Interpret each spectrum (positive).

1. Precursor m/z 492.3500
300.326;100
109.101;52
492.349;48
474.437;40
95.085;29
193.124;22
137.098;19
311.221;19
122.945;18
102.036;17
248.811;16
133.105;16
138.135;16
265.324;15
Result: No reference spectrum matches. No confident formula. Small ions: 109.101 C8H13+, 95.085 C7H11+. Observed at 38.9 min.

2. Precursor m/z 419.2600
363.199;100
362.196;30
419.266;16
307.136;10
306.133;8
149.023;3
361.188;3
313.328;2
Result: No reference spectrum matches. Ranked ion formulas (unconfirmed): C21H39O8+ (score 0.12, explains 81%). Losses from the precursor: C4H8 to 363.199. Observed at 39.0 min.

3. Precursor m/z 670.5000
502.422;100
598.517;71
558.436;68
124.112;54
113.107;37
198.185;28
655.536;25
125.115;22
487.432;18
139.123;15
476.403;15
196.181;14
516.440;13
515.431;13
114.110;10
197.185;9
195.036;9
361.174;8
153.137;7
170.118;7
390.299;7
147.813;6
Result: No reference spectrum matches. No confident formula. Small ions: 139.123 C8H15N2+, 124.112 C8H14N+, 113.107 C6H13N2+. Observed at 39.0 min.

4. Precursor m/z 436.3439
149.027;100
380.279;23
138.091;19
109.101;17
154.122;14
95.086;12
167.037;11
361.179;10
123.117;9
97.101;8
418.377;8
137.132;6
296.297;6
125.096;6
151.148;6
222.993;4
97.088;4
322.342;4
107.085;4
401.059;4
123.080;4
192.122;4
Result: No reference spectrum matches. No confident formula. Small ions: 151.148 C11H19+, 137.132 C10H17+, 123.117 C9H15+, 109.101 C8H13+, 97.101 C7H13+, 95.086 C7H11+. Observed at 39.0 min.

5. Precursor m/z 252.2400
140.143;100 C9H18N+
153.138;49 C9H17N2+
195.185;18 C12H23N2+
252.244;16 C15H30N3+ (precursor)
180.174;12 C12H22N+
138.128;8 C9H16N+
98.096;5 C6H12N+
155.154;5 C9H19N2+
96.081;2
113.107;2
Result: Ion C15H30N3+, likely [M+H]+ of C15H29N3; structure open. (p = 0.76). Observed at 39.1 min.

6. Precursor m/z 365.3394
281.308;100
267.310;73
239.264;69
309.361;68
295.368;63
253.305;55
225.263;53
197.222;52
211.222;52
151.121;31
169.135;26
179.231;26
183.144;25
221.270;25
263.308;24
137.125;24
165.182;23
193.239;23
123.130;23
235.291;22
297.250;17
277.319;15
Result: Composition C24H45O2+; not identified further. This scan alone may not settle the call. Much of the strong signal is not assigned to this ion. Observed at 39.1 min.

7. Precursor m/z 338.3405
338.342;100 C22H44NO+ (precursor)
321.315;14 C22H41O+
303.305;13 C22H39+
97.101;9 C7H13+
111.117;6 C8H15+
135.117;6 C10H15+
109.101;6 C8H13+
95.086;5 C7H11+
114.091;5 C6H12NO+
149.132;5 C11H17+
123.117;4 C9H15+
121.101;4 C9H13+
128.107;4 C7H14NO+
163.148;3 C12H19+
142.123;3 C8H16NO+
100.076;3 C5H10NO+
156.138;2 C9H18NO+
111.080;2 C7H11O+
125.096;2 C8H13O+
170.154;2 C10H20NO+
184.169;2 C11H22NO+
125.132;2 C9H17+
Result: A weak lead: FA 22:1 amide, C22H43NO, [M+H]+. (p = 0.60). Observed at 39.1 min.

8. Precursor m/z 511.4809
140.143;100 C9H18N+
511.483;35 C31H63N2O3+ (precursor)
213.160;25 C11H21N2O2+
494.481;6
455.271;5
478.486;5
477.479;4
Result: Ion formula probably C31H63N2O3+. (p = 0.57). Observed at 39.2 min.

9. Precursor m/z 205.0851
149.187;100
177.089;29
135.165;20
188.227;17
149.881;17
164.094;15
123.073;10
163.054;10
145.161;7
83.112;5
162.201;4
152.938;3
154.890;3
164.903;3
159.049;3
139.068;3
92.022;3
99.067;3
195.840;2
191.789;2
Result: Composition C12H13O3+; not identified further. This scan alone may not settle the call. Much of the strong signal is not assigned to this ion. Observed at 39.2 min.

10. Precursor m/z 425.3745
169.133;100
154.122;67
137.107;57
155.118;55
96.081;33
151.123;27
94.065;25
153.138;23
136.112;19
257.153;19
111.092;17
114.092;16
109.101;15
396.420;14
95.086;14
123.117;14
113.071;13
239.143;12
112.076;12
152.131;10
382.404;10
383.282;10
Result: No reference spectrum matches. Ranked ion formulas (unconfirmed): C25H49N2O3+ (score 0.15, explains 88%). Small ions: 153.138 C9H17N2+, 151.123 C9H15N2+, 137.107 C8H13N2+, 136.112 C9H14N+, 123.117 C9H15+, 113.071 C5H9N2O+, 111.092 C6H11N2+, 109.101 C8H13+, 96.081 C6H10N+, 95.086 C7H11+, 94.065 C6H8N+. Observed at 39.3 min.

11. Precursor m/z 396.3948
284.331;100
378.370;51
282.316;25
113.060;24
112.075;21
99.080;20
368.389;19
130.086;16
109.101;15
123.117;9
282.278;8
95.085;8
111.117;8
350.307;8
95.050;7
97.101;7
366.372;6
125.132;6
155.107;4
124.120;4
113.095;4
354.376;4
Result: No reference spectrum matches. No confident formula. Small ions: 125.132 C9H17+, 123.117 C9H15+, 111.117 C8H15+, 109.101 C8H13+, 97.101 C7H13+, 95.085 C7H11+. Observed at 39.3 min.

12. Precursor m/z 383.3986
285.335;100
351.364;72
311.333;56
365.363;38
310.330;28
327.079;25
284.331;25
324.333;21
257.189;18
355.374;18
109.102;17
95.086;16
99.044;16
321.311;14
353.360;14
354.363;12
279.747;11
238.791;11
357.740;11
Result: Composition C24H51N2O+; not identified further. This scan alone may not settle the call. Observed at 39.3 min.

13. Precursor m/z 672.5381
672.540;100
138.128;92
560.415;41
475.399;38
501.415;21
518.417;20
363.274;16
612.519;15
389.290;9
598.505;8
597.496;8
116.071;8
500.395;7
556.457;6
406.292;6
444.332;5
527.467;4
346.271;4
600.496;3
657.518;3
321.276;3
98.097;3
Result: Reads as inorganic or metal-containing ion. This scan alone may not settle the call. (p = 0.78). Observed at 39.3 min.

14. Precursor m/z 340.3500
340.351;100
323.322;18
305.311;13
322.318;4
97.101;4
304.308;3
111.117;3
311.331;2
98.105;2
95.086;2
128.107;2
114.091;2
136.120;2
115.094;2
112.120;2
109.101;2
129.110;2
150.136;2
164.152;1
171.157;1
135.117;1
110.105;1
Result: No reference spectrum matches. No confident formula. Small ions: 135.117 C10H15+, 111.117 C8H15+, 109.101 C8H13+, 97.101 C7H13+, 95.086 C7H11+. Observed at 39.4 min.

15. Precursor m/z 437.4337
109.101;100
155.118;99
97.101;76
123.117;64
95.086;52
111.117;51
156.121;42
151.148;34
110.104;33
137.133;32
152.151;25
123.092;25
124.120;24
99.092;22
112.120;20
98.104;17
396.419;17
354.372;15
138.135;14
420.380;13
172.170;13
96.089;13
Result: Composition C29H57O2+; not identified further. This scan alone may not settle the call. Observed at 39.4 min.

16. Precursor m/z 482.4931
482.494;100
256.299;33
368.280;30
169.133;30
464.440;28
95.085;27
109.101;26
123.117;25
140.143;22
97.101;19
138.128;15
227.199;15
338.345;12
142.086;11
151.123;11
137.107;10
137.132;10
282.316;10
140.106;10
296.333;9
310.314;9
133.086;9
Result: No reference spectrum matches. No confident formula. Small ions: 151.123 C9H15N2+, 140.143 C9H18N+, 138.128 C9H16N+, 137.132 C10H17+, 137.107 C8H13N2+, 133.086 C6H13O3+, 123.117 C9H15+, 109.101 C8H13+, 97.101 C7H13+, 95.085 C7H11+. Observed at 39.5 min.

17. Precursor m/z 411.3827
109.101;100 C8H13+
217.018;12
282.315;12
95.086;10 C7H11+
123.117;7 C9H15+
283.319;7
127.112;6 C8H15O+
270.315;6
97.101;5 C7H13+
126.091;5
382.403;4
383.400;4
392.386;4
393.393;3
393.353;3
137.132;3
169.134;3
327.078;3
350.345;3
111.117;3
272.257;2
267.267;2
Result: Ion C26H51O3+, likely [M+H]+ of C26H50O3; structure open. (p = 0.79). Observed at 39.5 min.

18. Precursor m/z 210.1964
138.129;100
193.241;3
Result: Composition C12H24N3+; not identified further. This scan alone may not settle the call. Observed at 39.6 min.

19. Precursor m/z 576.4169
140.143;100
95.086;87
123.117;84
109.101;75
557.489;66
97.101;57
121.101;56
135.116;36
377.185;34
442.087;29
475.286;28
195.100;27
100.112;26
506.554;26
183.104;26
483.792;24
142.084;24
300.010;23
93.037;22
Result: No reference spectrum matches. No confident formula. Small ions: 140.143 C9H18N+, 135.116 C10H15+, 123.117 C9H15+, 121.101 C9H13+, 109.101 C8H13+, 100.112 C6H14N+, 97.101 C7H13+, 95.086 C7H11+. Observed at 39.6 min.

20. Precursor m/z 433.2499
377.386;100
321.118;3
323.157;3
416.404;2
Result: Ion formula probably C25H38O4P+. This scan alone may not settle the call. Much of the strong signal is not assigned to this ion. Observed at 39.6 min.

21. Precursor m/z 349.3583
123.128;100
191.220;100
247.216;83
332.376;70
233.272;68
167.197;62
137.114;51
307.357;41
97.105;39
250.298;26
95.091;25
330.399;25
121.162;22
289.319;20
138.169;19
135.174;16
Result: Ion formula probably C23H45N2+. This scan alone may not settle the call. Much of the strong signal is not assigned to this ion. Observed at 39.7 min.

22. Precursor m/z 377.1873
321.125;100 C17H22O4P+
265.062;83 C13H14O4P+
377.188;40 C21H30O4P+ (precursor)
293.186;12
302.186;11
292.203;4
358.250;4
109.101;3
123.117;3
303.191;2
209.128;2
294.188;2
349.356;2
Result: Ion formula probably C21H30O4P+. (p = 0.65). Observed at 39.7 min.
Chance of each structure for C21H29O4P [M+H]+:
  bis(4-tert-butylphenyl) methyl phosphate, COP(=O)(Oc1ccc(C(C)(C)C)cc1)Oc1ccc(C(C)(C)C)cc1, p=0.12
  bis(2-tert-butylphenyl) methyl phosphate, COP(=O)(Oc1ccccc1C(C)(C)C)Oc1ccccc1C(C)(C)C, p=0.04
  not listed, p=0.84

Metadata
Source: Homo sapiens
Mass spectrometer: LTQ Orbitrap Velos
Sample metadata: material: primary human airway epithelial cells; treatment: icMERS-CoV infection; time: 36 h; method: lipidomics LC-MS/MS positive mode, HSS T3 column, LTQ Orbitrap Velos
Title: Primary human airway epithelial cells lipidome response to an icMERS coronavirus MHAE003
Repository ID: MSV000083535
